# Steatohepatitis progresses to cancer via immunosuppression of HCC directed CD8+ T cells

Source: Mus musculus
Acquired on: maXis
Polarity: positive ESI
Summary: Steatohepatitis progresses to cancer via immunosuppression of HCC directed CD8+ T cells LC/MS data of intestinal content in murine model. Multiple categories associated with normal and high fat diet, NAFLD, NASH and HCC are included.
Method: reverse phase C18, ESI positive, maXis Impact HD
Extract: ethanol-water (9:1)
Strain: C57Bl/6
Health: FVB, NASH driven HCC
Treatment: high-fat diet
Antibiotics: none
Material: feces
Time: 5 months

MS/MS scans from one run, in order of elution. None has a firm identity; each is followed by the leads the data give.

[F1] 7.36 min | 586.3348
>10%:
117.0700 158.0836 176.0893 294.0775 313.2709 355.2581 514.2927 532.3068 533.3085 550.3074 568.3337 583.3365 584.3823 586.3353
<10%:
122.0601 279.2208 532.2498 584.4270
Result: Likely formula C26H52NO11P ([M+H]+, ion C26H53NO11P+). This scan alone may not settle the call. (p = 0.74).
Peak assignments: 117.0700: C9H9+; 122.0601: C7H8NO+; 313.2709: C19H37O3+; 355.2581: C17H40O5P+; 514.2927: C26H45NO7P+ loss of H8O4; 550.3074: C26H49NO9P+ loss of 2 H2O; 586.3353: C26H53NO11P+ (precursor)

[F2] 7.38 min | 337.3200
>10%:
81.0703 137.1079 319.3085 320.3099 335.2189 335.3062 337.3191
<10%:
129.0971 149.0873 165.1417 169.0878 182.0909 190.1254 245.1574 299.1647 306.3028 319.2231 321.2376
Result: Tentative composition C21H41N2O+. (p = 0.83).
Peak assignments: 81.0703: C6H9+; 137.1079: C8H13N2+; 319.3085: C21H39N2+ loss of H2O; 337.3191: C21H41N2O+ (precursor)

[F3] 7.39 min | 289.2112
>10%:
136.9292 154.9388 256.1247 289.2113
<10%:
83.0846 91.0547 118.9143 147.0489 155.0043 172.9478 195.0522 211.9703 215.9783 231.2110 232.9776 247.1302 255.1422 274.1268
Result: The ion is C17H30NaO2+. This ion alone may not settle the call.
